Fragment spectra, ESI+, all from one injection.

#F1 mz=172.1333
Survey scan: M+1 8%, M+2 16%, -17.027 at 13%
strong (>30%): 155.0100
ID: Ion formula probably C9H18NO2+. Some main peaks are unassigned, so the spectrum may be mixed. Eluted at 1425 s. Collision energy 35.

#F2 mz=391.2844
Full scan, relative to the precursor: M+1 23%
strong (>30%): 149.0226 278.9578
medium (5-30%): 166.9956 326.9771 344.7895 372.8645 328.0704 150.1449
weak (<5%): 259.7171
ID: Ion formula probably C24H39O4+. Eluted at 1596 s. Collision energy 35.
Peaks: 149.0226: C8H5O3+

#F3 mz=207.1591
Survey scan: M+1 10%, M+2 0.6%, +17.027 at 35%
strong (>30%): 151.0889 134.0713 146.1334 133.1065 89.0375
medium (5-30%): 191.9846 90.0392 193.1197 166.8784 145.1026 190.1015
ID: Ion formula probably C10H23O4+. A better scan would help confirm this. Some main peaks are unassigned, so the spectrum may be mixed. Eluted at 1630 s. Collision energy 35.

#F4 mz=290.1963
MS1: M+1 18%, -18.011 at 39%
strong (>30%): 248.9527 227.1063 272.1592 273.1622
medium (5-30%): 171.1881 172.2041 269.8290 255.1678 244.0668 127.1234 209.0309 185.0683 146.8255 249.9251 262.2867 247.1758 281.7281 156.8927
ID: Ion formula probably C14H28NO5+. The call may need more than this one scan. Some main peaks are unassigned, so the spectrum may be mixed. Eluted at 1696 s. Collision energy 35.

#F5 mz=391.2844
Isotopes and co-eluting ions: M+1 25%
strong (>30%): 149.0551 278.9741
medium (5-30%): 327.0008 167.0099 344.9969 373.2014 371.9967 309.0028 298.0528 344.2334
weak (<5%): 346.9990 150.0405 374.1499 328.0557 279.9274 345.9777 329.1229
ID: Ion formula probably C24H39O4+. A better scan would help confirm this. Some main peaks are unassigned, so the spectrum may be mixed. Eluted at 1710 s. Collision energy 35.

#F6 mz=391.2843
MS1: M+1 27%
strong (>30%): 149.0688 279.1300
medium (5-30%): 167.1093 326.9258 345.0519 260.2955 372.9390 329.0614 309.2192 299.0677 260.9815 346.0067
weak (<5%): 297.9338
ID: Ion formula probably C24H39O4+. A better scan would help confirm this. Some main peaks are unassigned, so the spectrum may be mixed. Eluted at 1713 s. Collision energy 35.

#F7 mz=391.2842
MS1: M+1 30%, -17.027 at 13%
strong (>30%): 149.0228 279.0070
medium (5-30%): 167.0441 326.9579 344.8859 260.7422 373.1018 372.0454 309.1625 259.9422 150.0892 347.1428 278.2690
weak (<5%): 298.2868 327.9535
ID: Ion formula probably C24H39O4+. Some main peaks are unassigned, so the spectrum may be mixed. Eluted at 1715 s. Collision energy 35.

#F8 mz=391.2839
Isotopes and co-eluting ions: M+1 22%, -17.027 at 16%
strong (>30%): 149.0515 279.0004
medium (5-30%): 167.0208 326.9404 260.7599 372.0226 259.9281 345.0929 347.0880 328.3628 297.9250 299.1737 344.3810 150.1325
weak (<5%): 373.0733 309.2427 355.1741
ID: Ion formula probably C24H39O4+. A better scan would help confirm this. Some main peaks are unassigned, so the spectrum may be mixed. Eluted at 1718 s. Collision energy 35.

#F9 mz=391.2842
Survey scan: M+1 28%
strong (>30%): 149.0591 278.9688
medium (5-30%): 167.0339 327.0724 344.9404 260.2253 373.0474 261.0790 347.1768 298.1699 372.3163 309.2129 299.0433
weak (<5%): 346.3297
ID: Ion formula probably C24H39O4+. Eluted at 1721 s. Collision energy 35.
Peaks: 149.0591: C9H9O2+ | 167.0339: C8H7O4+

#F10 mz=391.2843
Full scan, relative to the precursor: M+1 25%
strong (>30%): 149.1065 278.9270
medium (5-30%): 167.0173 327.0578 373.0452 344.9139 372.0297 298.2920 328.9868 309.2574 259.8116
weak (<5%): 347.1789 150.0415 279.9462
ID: Ion formula probably C24H39O4+. A better scan would help confirm this. Some main peaks are unassigned, so the spectrum may be mixed. Eluted at 1723 s. Collision energy 35.

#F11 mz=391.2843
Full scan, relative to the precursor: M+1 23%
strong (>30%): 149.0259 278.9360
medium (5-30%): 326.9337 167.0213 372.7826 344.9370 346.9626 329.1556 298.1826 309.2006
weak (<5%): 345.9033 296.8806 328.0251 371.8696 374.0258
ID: Ion formula probably C24H39O4+. A better scan would help confirm this. Some main peaks are unassigned, so the spectrum may be mixed. Eluted at 1726 s. Collision energy 35.

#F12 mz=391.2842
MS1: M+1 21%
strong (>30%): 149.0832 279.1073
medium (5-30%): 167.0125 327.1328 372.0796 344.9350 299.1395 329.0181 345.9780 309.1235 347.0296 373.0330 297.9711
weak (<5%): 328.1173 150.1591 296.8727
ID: Ion formula probably C24H39O4+. A better scan would help confirm this. Some main peaks are unassigned, so the spectrum may be mixed. Eluted at 1731 s. Collision energy 35.

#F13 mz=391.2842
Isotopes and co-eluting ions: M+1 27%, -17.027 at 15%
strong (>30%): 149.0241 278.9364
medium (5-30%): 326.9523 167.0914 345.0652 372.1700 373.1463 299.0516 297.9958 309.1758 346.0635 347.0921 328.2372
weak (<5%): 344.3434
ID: Ion formula probably C24H39O4+. Eluted at 1764 s. Collision energy 35.
Peaks: 149.0241: C8H5O3+

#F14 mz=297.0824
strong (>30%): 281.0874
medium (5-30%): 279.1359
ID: Likely siloxane background ion. A better scan would help confirm this. Eluted at 1808 s. Collision energy 35.

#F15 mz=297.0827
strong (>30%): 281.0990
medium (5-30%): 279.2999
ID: Likely siloxane background ion. A better scan would help confirm this. Eluted at 1811 s. Collision energy 35.

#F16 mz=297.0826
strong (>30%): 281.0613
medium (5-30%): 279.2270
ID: Likely siloxane background ion. A better scan would help confirm this. Eluted at 1813 s. Collision energy 35.

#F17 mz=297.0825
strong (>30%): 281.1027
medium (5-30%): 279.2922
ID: Likely siloxane background ion. A better scan would help confirm this. Eluted at 1816 s. Collision energy 35.

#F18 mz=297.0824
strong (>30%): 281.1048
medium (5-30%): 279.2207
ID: Likely siloxane background ion. A better scan would help confirm this. Eluted at 1819 s. Collision energy 35.

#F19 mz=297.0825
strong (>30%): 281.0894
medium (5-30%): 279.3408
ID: Likely siloxane background ion. A better scan would help confirm this. Eluted at 1824 s. Collision energy 35.

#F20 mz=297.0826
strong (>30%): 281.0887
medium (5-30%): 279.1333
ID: Likely siloxane background ion. A better scan would help confirm this. Eluted at 1826 s. Collision energy 35.

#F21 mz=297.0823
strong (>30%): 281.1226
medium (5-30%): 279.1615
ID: Likely siloxane background ion. A better scan would help confirm this. Eluted at 1828 s. Collision energy 35.

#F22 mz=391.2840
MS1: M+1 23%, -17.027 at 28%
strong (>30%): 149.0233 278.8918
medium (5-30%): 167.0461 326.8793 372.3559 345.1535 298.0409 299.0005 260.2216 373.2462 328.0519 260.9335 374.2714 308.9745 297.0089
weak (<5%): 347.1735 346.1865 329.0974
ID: Ion formula probably C24H39O4+. Some main peaks are unassigned, so the spectrum may be mixed. Eluted at 1876 s. Collision energy 35.

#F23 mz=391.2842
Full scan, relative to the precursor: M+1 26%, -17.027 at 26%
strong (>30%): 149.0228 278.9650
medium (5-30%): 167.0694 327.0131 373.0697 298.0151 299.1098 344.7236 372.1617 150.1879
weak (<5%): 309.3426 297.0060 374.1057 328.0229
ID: Ion formula probably C24H39O4+. Eluted at 1889 s. Collision energy 35.
Peaks: 149.0228: C8H5O3+ | 167.0694: C9H11O3+

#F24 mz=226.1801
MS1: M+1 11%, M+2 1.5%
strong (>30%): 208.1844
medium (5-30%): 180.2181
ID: Ion formula C13H24NO2+; adduct and structure open. This ion alone may not settle the call. Some main peaks are unassigned, so the spectrum may be mixed. Eluted at 1897 s. Collision energy 35.

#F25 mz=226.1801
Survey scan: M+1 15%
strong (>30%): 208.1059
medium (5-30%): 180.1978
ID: Ion formula C13H24NO2+; adduct and structure open. This ion alone may not settle the call. Some main peaks are unassigned, so the spectrum may be mixed. Eluted at 1900 s. Collision energy 35.

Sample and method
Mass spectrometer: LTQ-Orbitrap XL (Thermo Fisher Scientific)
This injection: a blank or control run
Data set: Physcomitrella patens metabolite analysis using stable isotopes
